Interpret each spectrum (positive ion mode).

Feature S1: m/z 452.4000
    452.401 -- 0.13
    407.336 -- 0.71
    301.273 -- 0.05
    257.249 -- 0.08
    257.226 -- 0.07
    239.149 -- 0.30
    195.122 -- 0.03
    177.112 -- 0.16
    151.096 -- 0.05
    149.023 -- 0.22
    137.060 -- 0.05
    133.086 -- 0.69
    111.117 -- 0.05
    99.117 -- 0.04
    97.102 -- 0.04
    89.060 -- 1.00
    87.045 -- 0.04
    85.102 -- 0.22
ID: Small ions: 89.060 C4H9O2+, 85.102 C6H13+. Possible markers: 89.060 (polyethylene glycol unit). tR 428 s.

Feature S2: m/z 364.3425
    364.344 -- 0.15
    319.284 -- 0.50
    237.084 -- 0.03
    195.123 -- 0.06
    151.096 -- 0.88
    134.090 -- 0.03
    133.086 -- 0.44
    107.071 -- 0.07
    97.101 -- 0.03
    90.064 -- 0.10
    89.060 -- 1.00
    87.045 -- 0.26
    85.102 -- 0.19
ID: [M+NH4]+ of C20H42O4; a weak lead is 2-[2-(2-tetradecoxyethoxy)ethoxy]ethanol, CCCCCCCCCCCCCCOCCOCCOCCO or something close to it. Likely class: Organooxygen compounds. Estimated probability 0.52. tR 428 s.
Peak assignments: 364.344 = precursor; 319.284 = C18H39O4+ loss of C2H7N; 151.096 = C6H15O4+; 107.071 = C4H11O3+; 87.045 = C4H7O2+; 85.102 = C6H13+
Ranked candidates for C20H42O4 [M+NH4]+: 2-[2-(2-tetradecoxyethoxy)ethoxy]ethanol, CCCCCCCCCCCCCCOCCOCCOCCO: 0.52; other: 0.48

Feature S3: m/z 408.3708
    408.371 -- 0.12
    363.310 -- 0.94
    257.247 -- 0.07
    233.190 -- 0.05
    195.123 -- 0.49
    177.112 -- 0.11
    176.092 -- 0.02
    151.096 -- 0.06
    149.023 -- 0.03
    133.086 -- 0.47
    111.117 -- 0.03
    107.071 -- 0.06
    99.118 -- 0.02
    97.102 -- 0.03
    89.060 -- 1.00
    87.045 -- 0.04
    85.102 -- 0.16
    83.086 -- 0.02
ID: [M+NH4]+ of C22H46O5; a weak lead is 2-[2-[2-(2-tetradecoxyethoxy)ethoxy]ethoxy]ethanol, CCCCCCCCCCCCCCOCCOCCOCCOCCO or something close to it. Estimated probability 0.52. tR 428 s.
Peak assignments: 408.371 = precursor; 363.310 = C20H43O5+ loss of C2H7N; 195.123 = C8H19O5+; 151.096 = C6H15O4+; 107.071 = C4H11O3+; 87.045 = C4H7O2+; 85.102 = C6H13+
Ranked candidates for C22H46O5 [M+NH4]+: 2-[2-[2-(2-tetradecoxyethoxy)ethoxy]ethoxy]ethanol, CCCCCCCCCCCCCCOCCOCCOCCOCCO: 0.52; other: 0.48

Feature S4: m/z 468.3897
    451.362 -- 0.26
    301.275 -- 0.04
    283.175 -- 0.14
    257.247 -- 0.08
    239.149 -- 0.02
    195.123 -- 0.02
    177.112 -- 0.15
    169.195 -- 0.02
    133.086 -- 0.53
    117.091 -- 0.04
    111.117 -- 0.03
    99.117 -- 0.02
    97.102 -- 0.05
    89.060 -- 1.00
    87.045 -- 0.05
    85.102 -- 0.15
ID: C24H54NO7+; most likely C24H50O7 as [M+NH4]+. No structure assigned. Estimated probability 0.82. tR 429 s.
Peak assignments: 451.362 = C24H51O7+ loss of NH3; 283.175 = C12H27O7+; 257.247 = C16H33O2+; 117.091 = C6H13O2+; 97.102 = C7H13+; 87.045 = C4H7O2+; 85.102 = C6H13+
Ranked candidates for C24H50O7 [M+NH4]+: Hexaethylene glycol monododecyl ether, CCCCCCCCCCCCOCCOCCOCCOCCOCCOCCO: 0.38; CCCCCCCCCCC(C)OCCOCCOCCOCCOCCOCCO (in silico): 0.05; other: 0.57

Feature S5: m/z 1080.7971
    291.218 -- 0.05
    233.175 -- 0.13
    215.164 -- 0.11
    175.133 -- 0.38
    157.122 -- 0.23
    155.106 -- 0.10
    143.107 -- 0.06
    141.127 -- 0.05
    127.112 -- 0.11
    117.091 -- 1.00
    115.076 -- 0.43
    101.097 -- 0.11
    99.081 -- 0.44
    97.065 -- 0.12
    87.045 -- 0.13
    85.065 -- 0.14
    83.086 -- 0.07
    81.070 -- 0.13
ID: [M+NH4]+ of C54H110O19; best candidate, uncertain: CC(O)COC(C)COC(C)COC(C)COC(C)COC(C)COC(C)COC(C)COC(C)COC(C)COC(C)COC(C)COC(C)COC(C)COC(C)COC(C)COC(C)COC(C)CO. Likely class: Organooxygen compounds. Estimated probability 0.63. tR 429 s.
Peak assignments: 291.218 = C15H31O5+; 233.175 = C12H25O4+; 215.164 = C12H23O3+; 175.133 = C9H19O3+; 157.122 = C9H17O2+; 155.106 = C9H15O2+; 143.107 = C8H15O2+; 141.127 = C9H17O+; 127.112 = C8H15O+; 117.091 = C6H13O2+; 115.076 = C6H11O2+; 101.097 = C6H13O+; 99.081 = C6H11O+; 97.065 = C6H9O+; 87.045 = C4H7O2+; 85.065 = C5H9O+; 83.086 = C6H11+; 81.070 = C6H9+
Ranked candidates for C54H110O19 [M+NH4]+: CC(O)COC(C)COC(C)COC(C)COC(C)COC(C)COC(C)COC(C)COC(C)COC(C)COC(C)COC(C)COC(C)COC(C)COC(C)COC(C)COC(C)COC(C)CO: 0.63; other: 0.37

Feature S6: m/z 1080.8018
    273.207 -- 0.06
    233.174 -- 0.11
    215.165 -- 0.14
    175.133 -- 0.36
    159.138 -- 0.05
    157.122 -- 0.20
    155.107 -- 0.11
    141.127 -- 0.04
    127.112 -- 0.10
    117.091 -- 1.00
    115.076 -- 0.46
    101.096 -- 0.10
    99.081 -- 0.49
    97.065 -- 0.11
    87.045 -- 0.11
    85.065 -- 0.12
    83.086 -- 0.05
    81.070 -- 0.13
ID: [M+NH4]+ of C54H110O19; best candidate, uncertain: CC(O)COC(C)COC(C)COC(C)COC(C)COC(C)COC(C)COC(C)COC(C)COC(C)COC(C)COC(C)COC(C)COC(C)COC(C)COC(C)COC(C)COC(C)CO. Estimated probability 0.63. tR 431 s.
Peak assignments: 273.207 = C15H29O4+; 233.174 = C12H25O4+; 215.165 = C12H23O3+; 175.133 = C9H19O3+; 159.138 = C9H19O2+; 157.122 = C9H17O2+; 155.107 = C9H15O2+; 127.112 = C8H15O+; 117.091 = C6H13O2+; 115.076 = C6H11O2+; 101.096 = C6H13O+; 99.081 = C6H11O+; 97.065 = C6H9O+; 87.045 = C4H7O2+; 85.065 = C5H9O+; 83.086 = C6H11+; 81.070 = C6H9+
Ranked candidates for C54H110O19 [M+NH4]+: CC(O)COC(C)COC(C)COC(C)COC(C)COC(C)COC(C)COC(C)COC(C)COC(C)COC(C)COC(C)COC(C)COC(C)COC(C)COC(C)COC(C)COC(C)CO: 0.63; other: 0.37

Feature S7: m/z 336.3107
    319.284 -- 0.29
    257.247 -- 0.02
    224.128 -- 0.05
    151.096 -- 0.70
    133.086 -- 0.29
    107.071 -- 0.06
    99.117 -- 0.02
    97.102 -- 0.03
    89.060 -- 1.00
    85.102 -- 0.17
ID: [M+NH4]+ of C18H38O4; a weak lead is Triethylene Glycol Monododecyl Ether, CCCCCCCCCCCCOCCOCCOCCO or something close to it. Estimated probability 0.64. tR 431 s.
Peak assignments: 319.284 = C18H39O4+ loss of NH3; 151.096 = C6H15O4+; 107.071 = C4H11O3+; 85.102 = C6H13+
Ranked candidates for C18H38O4 [M+NH4]+: Triethylene Glycol Monododecyl Ether, CCCCCCCCCCCCOCCOCCOCCO: 0.64; 2-[2-[2-(10-methylundecoxy)ethoxy]ethoxy]ethanol, CC(C)CCCCCCCCCOCCOCCOCCO: 0.06; 2-[2-[2-(3-methylundecoxy)ethoxy]ethoxy]ethanol, CCCCCCCCC(C)CCOCCOCCOCCO: 0.05; 2-[2-[2-(9-methylundecoxy)ethoxy]ethoxy]ethanol, CCC(C)CCCCCCCCOCCOCCOCCO: 0.04; 2-[2-[2-(5-methylundecoxy)ethoxy]ethoxy]ethanol, CCCCCCC(C)CCCCOCCOCCOCCO: 0.03; other: 0.18

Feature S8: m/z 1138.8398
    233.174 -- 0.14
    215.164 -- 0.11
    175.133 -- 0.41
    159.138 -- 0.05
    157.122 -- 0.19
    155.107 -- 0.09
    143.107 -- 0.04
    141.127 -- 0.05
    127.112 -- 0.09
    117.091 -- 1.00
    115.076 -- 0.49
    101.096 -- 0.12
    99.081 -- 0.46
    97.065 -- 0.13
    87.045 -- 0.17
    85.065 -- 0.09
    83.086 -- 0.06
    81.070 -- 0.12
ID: [M+NH4]+ of C57H116O20; best candidate, uncertain: CC(O)COC(C)COC(C)COC(C)COC(C)COC(C)COC(C)COC(C)COC(C)COC(C)COC(C)COC(C)COC(C)COC(C)COC(C)COC(C)COC(C)COC(C)COC(C)CO. Estimated probability 0.60. tR 435 s.
Peak assignments: 233.174 = C12H25O4+; 215.164 = C12H23O3+; 175.133 = C9H19O3+; 159.138 = C9H19O2+; 157.122 = C9H17O2+; 155.107 = C9H15O2+; 143.107 = C8H15O2+; 141.127 = C9H17O+; 127.112 = C8H15O+; 117.091 = C6H13O2+; 115.076 = C6H11O2+; 101.096 = C6H13O+; 99.081 = C6H11O+; 97.065 = C6H9O+; 87.045 = C4H7O2+; 85.065 = C5H9O+; 83.086 = C6H11+; 81.070 = C6H9+
Ranked candidates for C57H116O20 [M+NH4]+: CC(O)COC(C)COC(C)COC(C)COC(C)COC(C)COC(C)COC(C)COC(C)COC(C)COC(C)COC(C)COC(C)COC(C)COC(C)COC(C)COC(C)COC(C)COC(C)CO: 0.60; other: 0.40

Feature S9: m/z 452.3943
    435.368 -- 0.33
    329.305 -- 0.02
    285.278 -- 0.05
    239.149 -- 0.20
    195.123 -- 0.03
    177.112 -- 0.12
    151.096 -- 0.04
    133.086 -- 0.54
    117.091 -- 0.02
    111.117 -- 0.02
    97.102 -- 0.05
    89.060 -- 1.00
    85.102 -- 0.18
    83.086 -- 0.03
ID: [M+NH4]+ of C24H50O6; a weak lead is CCCCCCCCCCCCCCOCCOCCOCCOCCOCCO or something close to it. Estimated probability 0.54. tR 438 s.
Peak assignments: 435.368 = C24H51O6+ loss of NH3; 239.149 = C10H23O6+; 151.096 = C6H15O4+; 97.102 = C7H13+; 85.102 = C6H13+
Ranked candidates for C24H50O6 [M+NH4]+: CCCCCCCCCCCCCCOCCOCCOCCOCCOCCO: 0.54; other: 0.46

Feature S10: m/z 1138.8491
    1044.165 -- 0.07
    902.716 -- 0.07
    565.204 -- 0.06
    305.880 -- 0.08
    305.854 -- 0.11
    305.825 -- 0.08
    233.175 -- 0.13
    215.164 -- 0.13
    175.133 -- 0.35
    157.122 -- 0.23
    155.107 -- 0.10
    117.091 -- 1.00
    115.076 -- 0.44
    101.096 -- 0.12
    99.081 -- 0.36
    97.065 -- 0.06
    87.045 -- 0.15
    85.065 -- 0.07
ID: [M+NH4]+ of C57H116O20; best candidate, uncertain: CC(O)COC(C)COC(C)COC(C)COC(C)COC(C)COC(C)COC(C)COC(C)COC(C)COC(C)COC(C)COC(C)COC(C)COC(C)COC(C)COC(C)COC(C)COC(C)CO. A better scan would help confirm this. Estimated probability 0.56. tR 439 s.
Peak assignments: 233.175 = C12H25O4+; 215.164 = C12H23O3+; 175.133 = C9H19O3+; 157.122 = C9H17O2+; 155.107 = C9H15O2+; 117.091 = C6H13O2+; 115.076 = C6H11O2+; 101.096 = C6H13O+; 99.081 = C6H11O+; 97.065 = C6H9O+; 87.045 = C4H7O2+; 85.065 = C5H9O+
Ranked candidates for C57H116O20 [M+NH4]+: CC(O)COC(C)COC(C)COC(C)COC(C)COC(C)COC(C)COC(C)COC(C)COC(C)COC(C)COC(C)COC(C)COC(C)COC(C)COC(C)COC(C)COC(C)COC(C)CO: 0.56; other: 0.44

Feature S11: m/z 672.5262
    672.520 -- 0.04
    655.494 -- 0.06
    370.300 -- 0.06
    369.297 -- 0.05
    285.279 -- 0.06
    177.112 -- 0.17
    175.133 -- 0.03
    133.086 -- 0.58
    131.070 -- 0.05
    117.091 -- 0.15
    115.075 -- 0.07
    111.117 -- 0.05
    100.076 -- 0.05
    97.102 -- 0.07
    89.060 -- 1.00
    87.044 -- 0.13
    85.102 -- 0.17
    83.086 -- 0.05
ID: [M+NH4]+ of C34H70O11; a weak lead is CCCCCCCCCCCCCCOCCOCCOCCOCCOCCOCCOCCOCCOCCOCCO or something close to it. Likely class: Organooxygen compounds. Estimated probability 0.62. tR 440 s.
Peak assignments: 672.520 = precursor; 285.279 = C18H37O2+; 177.112 = C8H17O4+; 133.086 = C6H13O3+; 131.070 = C6H11O3+; 117.091 = C6H13O2+; 115.075 = C6H11O2+; 111.117 = C8H15+; 97.102 = C7H13+; 89.060 = C4H9O2+; 87.044 = C4H7O2+; 85.102 = C6H13+; 83.086 = C6H11+
Ranked candidates for C34H70O11 [M+NH4]+: CCCCCCCCCCCCCCOCCOCCOCCOCCOCCOCCOCCOCCOCCOCCO: 0.62; other: 0.38

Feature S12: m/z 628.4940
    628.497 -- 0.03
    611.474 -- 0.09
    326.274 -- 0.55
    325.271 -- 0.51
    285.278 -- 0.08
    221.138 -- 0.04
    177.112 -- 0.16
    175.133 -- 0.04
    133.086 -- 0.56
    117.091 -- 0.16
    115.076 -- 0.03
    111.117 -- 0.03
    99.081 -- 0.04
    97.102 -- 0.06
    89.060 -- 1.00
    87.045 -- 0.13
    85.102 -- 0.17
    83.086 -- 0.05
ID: [M+NH4]+ of C32H66O10; a weak lead is CCCCCCCCCCCCCCOCCOCCOCCOCCOCCOCCOCCOCCOCCO or something close to it. Estimated probability 0.51. tR 440 s.
Peak assignments: 628.497 = precursor; 611.474 = C32H67O10+ loss of NH3; 285.278 = C18H37O2+; 177.112 = C8H17O4+; 133.086 = C6H13O3+; 117.091 = C6H13O2+; 97.102 = C7H13+; 89.060 = C4H9O2+; 87.045 = C4H7O2+; 85.102 = C6H13+; 83.086 = C6H11+
Ranked candidates for C32H66O10 [M+NH4]+: CCCCCCCCCCCCCCOCCOCCOCCOCCOCCOCCOCCOCCOCCO: 0.41; other: 0.59

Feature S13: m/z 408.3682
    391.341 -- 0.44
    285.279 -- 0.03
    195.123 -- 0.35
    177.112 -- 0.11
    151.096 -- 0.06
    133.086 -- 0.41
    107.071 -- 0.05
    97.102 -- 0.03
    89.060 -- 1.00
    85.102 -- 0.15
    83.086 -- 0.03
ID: [M+NH4]+ of C22H46O5; a weak lead is 2-[2-[2-(2-tetradecoxyethoxy)ethoxy]ethoxy]ethanol, CCCCCCCCCCCCCCOCCOCCOCCOCCO or something close to it. Estimated probability 0.69. tR 440 s.
Peak assignments: 391.341 = C22H47O5+ loss of NH3; 195.123 = C8H19O5+; 151.096 = C6H15O4+; 107.071 = C4H11O3+; 85.102 = C6H13+
Ranked candidates for C22H46O5 [M+NH4]+: 2-[2-[2-(2-tetradecoxyethoxy)ethoxy]ethoxy]ethanol, CCCCCCCCCCCCCCOCCOCCOCCOCCO: 0.69; other: 0.31

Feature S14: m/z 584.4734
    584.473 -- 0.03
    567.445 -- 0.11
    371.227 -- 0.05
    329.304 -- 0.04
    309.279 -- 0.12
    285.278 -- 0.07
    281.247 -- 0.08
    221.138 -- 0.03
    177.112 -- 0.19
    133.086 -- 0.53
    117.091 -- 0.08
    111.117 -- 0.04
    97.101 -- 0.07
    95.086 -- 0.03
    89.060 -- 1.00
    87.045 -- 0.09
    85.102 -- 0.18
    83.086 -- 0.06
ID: [M+NH4]+ of C30H62O9; a weak lead is CCCCCCCCCCCCCCOCCOCCOCCOCCOCCOCCOCCOCCO or something close to it. Estimated probability 0.65. tR 441 s.
Peak assignments: 584.473 = precursor; 567.445 = C30H63O9+ loss of NH3; 371.227 = C16H35O9+; 309.279 = C20H37O2+; 285.278 = C18H37O2+; 281.247 = C18H33O2+; 177.112 = C8H17O4+; 133.086 = C6H13O3+; 117.091 = C6H13O2+; 97.101 = C7H13+; 89.060 = C4H9O2+; 87.045 = C4H7O2+; 85.102 = C6H13+; 83.086 = C6H11+
Ranked candidates for C30H62O9 [M+NH4]+: CCCCCCCCCCCCCCOCCOCCOCCOCCOCCOCCOCCOCCO: 0.65; other: 0.35

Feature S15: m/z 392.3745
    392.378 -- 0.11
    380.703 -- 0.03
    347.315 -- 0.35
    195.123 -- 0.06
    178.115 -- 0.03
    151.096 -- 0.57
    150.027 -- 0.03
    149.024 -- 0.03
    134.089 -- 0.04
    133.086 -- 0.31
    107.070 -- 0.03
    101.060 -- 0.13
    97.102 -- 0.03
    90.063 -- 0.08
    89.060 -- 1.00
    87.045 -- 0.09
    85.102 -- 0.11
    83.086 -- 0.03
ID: [M+NH4]+ of C22H46O4; a weak lead is 2-[2-(2-hexadecoxyethoxy)ethoxy]ethanol, CCCCCCCCCCCCCCCCOCCOCCOCCO or something close to it. Estimated probability 0.68. tR 442 s.
Peak assignments: 392.378 = precursor; 347.315 = C20H43O4+ loss of C2H7N; 151.096 = C6H15O4+; 101.060 = C5H9O2+; 87.045 = C4H7O2+; 85.102 = C6H13+
Ranked candidates for C22H46O4 [M+NH4]+: 2-[2-(2-hexadecoxyethoxy)ethoxy]ethanol, CCCCCCCCCCCCCCCCOCCOCCOCCO: 0.68; other: 0.32

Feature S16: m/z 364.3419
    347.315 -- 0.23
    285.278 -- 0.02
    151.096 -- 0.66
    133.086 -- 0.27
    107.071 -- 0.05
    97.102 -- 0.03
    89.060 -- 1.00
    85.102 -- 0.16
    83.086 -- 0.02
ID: [M+NH4]+ of C20H42O4; a weak lead is 2-[2-(2-tetradecoxyethoxy)ethoxy]ethanol, CCCCCCCCCCCCCCOCCOCCOCCO or something close to it. Estimated probability 0.61. tR 442 s.
Peak assignments: 347.315 = C20H43O4+ loss of NH3; 151.096 = C6H15O4+; 107.071 = C4H11O3+; 85.102 = C6H13+
Ranked candidates for C20H42O4 [M+NH4]+: 2-[2-(2-tetradecoxyethoxy)ethoxy]ethanol, CCCCCCCCCCCCCCOCCOCCOCCO: 0.61; other: 0.39

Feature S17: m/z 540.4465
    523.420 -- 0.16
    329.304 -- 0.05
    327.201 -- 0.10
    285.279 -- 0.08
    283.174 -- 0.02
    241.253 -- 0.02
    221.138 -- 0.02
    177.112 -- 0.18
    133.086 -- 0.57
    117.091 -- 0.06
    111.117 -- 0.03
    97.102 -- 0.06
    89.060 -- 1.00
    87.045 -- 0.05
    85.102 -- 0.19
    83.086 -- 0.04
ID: [M+NH4]+ of C28H58O8; a weak lead is CCCCCCCCCCCCCCOCCOCCOCCOCCOCCOCCOCCO or something close to it. Likely class: Organooxygen compounds. Estimated probability 0.53. tR 442 s.
Peak assignments: 523.420 = C28H59O8+ loss of NH3; 327.201 = C14H31O8+; 285.279 = C18H37O2+; 117.091 = C6H13O2+; 97.102 = C7H13+; 87.045 = C4H7O2+; 85.102 = C6H13+; 83.086 = C6H11+
Ranked candidates for C28H58O8 [M+NH4]+: CCCCCCCCCCCCCCOCCOCCOCCOCCOCCOCCOCCO: 0.53; other: 0.47

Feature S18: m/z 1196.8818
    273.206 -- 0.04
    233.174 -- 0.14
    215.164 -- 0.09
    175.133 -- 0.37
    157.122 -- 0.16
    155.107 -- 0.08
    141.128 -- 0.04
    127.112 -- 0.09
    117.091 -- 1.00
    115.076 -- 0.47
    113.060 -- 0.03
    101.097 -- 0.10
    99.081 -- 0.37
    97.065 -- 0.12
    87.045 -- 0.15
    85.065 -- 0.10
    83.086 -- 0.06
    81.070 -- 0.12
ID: [M+NH4]+ of C60H122O21; best candidate, uncertain: CC(O)COC(C)COC(C)COC(C)COC(C)COC(C)COC(C)COC(C)COC(C)COC(C)COC(C)COC(C)COC(C)COC(C)COC(C)COC(C)COC(C)COC(C)COC(C)COC(C)CO. Estimated probability 0.64. tR 443 s.
Peak assignments: 233.174 = C12H25O4+; 215.164 = C12H23O3+; 175.133 = C9H19O3+; 157.122 = C9H17O2+; 155.107 = C9H15O2+; 127.112 = C8H15O+; 117.091 = C6H13O2+; 115.076 = C6H11O2+; 101.097 = C6H13O+; 99.081 = C6H11O+; 97.065 = C6H9O+; 87.045 = C4H7O2+; 85.065 = C5H9O+; 83.086 = C6H11+; 81.070 = C6H9+
Ranked candidates for C60H122O21 [M+NH4]+: CC(O)COC(C)COC(C)COC(C)COC(C)COC(C)COC(C)COC(C)COC(C)COC(C)COC(C)COC(C)COC(C)COC(C)COC(C)COC(C)COC(C)COC(C)COC(C)COC(C)CO: 0.64; other: 0.36

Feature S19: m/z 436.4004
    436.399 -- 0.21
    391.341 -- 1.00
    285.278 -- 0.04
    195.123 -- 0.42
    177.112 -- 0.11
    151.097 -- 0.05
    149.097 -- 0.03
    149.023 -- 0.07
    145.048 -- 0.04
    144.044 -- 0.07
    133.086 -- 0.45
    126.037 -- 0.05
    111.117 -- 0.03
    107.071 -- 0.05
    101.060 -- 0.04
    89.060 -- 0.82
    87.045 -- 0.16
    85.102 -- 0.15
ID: [M+NH4]+ of C24H50O5; a weak lead is 2-[2-[2-(2-hexadecoxyethoxy)ethoxy]ethoxy]ethanol, CCCCCCCCCCCCCCCCOCCOCCOCCOCCO or something close to it. Estimated probability 0.59. tR 443 s.
Peak assignments: 436.399 = precursor; 391.341 = C22H47O5+ loss of C2H7N; 195.123 = C8H19O5+; 151.097 = C6H15O4+; 107.071 = C4H11O3+; 101.060 = C5H9O2+; 87.045 = C4H7O2+; 85.102 = C6H13+
Ranked candidates for C24H50O5 [M+NH4]+: 2-[2-[2-(2-hexadecoxyethoxy)ethoxy]ethoxy]ethanol, CCCCCCCCCCCCCCCCOCCOCCOCCOCCO: 0.59; other: 0.41

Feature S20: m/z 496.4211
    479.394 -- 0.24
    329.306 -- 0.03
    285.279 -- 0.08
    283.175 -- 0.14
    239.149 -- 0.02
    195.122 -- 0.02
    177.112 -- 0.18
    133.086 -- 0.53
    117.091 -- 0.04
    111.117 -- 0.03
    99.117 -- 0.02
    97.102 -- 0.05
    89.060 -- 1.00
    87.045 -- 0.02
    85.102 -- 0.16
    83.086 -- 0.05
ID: [M+NH4]+ of C26H54O7; a weak lead is 3,6,9,12,15,18-Hexaoxadotriacontan-1-ol, CCCCCCCCCCCCCCOCCOCCOCCOCCOCCOCCO or something close to it. Likely class: Organooxygen compounds. Estimated probability 0.59. tR 444 s.
Peak assignments: 479.394 = C26H55O7+ loss of NH3; 283.175 = C12H27O7+; 97.102 = C7H13+; 85.102 = C6H13+; 83.086 = C6H11+
Ranked candidates for C26H54O7 [M+NH4]+: 3,6,9,12,15,18-Hexaoxadotriacontan-1-ol, CCCCCCCCCCCCCCOCCOCCOCCOCCOCCOCCO: 0.59; other: 0.41

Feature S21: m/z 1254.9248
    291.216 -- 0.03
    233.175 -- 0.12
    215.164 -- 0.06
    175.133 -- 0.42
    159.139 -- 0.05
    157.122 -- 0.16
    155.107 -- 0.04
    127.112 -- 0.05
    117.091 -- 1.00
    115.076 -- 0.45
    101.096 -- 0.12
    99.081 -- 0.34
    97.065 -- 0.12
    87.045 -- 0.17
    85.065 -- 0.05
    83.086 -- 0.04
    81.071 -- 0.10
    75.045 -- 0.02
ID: Likely CC(O)COC(C)COC(C)COC(C)COC(C)COC(C)COC(C)COC(C)COC(C)COC(C)COC(C)COC(C)COC(C)COC(C)COC(C)COC(C)COC(C)COC(C)COC(C)COC(C)COC(C)CO (C63H128O22, [M+NH4]+). Estimated probability 0.76. tR 445 s.
Peak assignments: 233.175 = C12H25O4+; 215.164 = C12H23O3+; 175.133 = C9H19O3+; 159.139 = C9H19O2+; 157.122 = C9H17O2+; 127.112 = C8H15O+; 117.091 = C6H13O2+; 115.076 = C6H11O2+; 101.096 = C6H13O+; 99.081 = C6H11O+; 97.065 = C6H9O+; 87.045 = C4H7O2+; 85.065 = C5H9O+; 83.086 = C6H11+; 81.071 = C6H9+
Ranked candidates for C63H128O22 [M+NH4]+: CC(O)COC(C)COC(C)COC(C)COC(C)COC(C)COC(C)COC(C)COC(C)COC(C)COC(C)COC(C)COC(C)COC(C)COC(C)COC(C)COC(C)COC(C)COC(C)COC(C)COC(C)CO: 0.76; other: 0.24

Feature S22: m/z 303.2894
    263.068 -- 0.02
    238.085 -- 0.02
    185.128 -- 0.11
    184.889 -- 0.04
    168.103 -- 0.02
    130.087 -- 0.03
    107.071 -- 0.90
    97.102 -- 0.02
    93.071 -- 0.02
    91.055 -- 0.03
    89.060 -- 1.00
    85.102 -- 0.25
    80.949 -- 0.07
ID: [M+H]+ of C18H38O3; a weak lead is 2-(2-tetradecoxyethoxy)ethanol, CCCCCCCCCCCCCCOCCOCCO or something close to it. Estimated probability 0.51. tR 446 s.
Peak assignments: 107.071 = C4H11O3+; 85.102 = C6H13+
Ranked candidates for C18H38O3 [M+H]+: 2-(2-tetradecoxyethoxy)ethanol, CCCCCCCCCCCCCCOCCOCCO: 0.51; other: 0.49

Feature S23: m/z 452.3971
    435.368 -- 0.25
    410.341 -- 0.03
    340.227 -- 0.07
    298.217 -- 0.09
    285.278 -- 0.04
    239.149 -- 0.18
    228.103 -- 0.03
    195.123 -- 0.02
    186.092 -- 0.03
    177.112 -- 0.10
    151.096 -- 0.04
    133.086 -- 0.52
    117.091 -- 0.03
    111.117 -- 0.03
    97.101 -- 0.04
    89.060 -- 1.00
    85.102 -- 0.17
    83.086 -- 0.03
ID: [M+NH4]+ of C24H50O6; a weak lead is CCCCCCCCCCCCCCOCCOCCOCCOCCOCCO or something close to it. Estimated probability 0.53. tR 447 s.
Peak assignments: 435.368 = C24H51O6+ loss of NH3; 239.149 = C10H23O6+; 151.096 = C6H15O4+; 85.102 = C6H13+
Ranked candidates for C24H50O6 [M+NH4]+: CCCCCCCCCCCCCCOCCOCCOCCOCCOCCO: 0.53; other: 0.47

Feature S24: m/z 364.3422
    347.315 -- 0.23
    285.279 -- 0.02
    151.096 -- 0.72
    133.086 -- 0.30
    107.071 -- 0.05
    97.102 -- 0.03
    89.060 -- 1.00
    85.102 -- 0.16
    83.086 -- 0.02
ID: [M+NH4]+ of C20H42O4; a weak lead is 2-[2-(2-tetradecoxyethoxy)ethoxy]ethanol, CCCCCCCCCCCCCCOCCOCCOCCO or something close to it. Estimated probability 0.61. tR 448 s.
Peak assignments: 347.315 = C20H43O4+ loss of NH3; 151.096 = C6H15O4+; 107.071 = C4H11O3+; 85.102 = C6H13+
Ranked candidates for C20H42O4 [M+NH4]+: 2-[2-(2-tetradecoxyethoxy)ethoxy]ethanol, CCCCCCCCCCCCCCOCCOCCOCCO: 0.61; other: 0.39

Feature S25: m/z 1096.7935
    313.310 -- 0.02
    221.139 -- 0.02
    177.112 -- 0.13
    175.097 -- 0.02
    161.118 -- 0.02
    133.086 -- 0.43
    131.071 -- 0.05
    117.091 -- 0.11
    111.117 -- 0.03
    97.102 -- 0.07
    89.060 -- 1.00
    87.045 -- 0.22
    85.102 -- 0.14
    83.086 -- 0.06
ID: [M+NH4]+ of C54H110O20; a weak lead is CCCCCCCCCCCCCCCCOCCOCCOCCOCCOCCOCCOCCOCCOCCOCCOCCOCCOCCOCCOCCOCCOCCOCCOCCO or something close to it. Estimated probability 0.51. tR 449 s.
Peak assignments: 177.112 = C8H17O4+; 133.086 = C6H13O3+; 131.071 = C6H11O3+; 117.091 = C6H13O2+; 97.102 = C7H13+; 89.060 = C4H9O2+; 87.045 = C4H7O2+; 85.102 = C6H13+; 83.086 = C6H11+
Ranked candidates for C54H110O20 [M+NH4]+: CCCCCCCCCCCCCCCCOCCOCCOCCOCCOCCOCCOCCOCCOCCOCCOCCOCCOCCOCCOCCOCCOCCOCCOCCO: 0.36; other: 0.64

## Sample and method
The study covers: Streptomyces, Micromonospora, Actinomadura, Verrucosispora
Instrument: Q Exactive
Time: 7 days
Strain: PTE-014
Material: bacterial culture crude extract
Extract: ethyl acetate
Medium: medium A1
Method: Q Exactive, C18, positive mode
Project: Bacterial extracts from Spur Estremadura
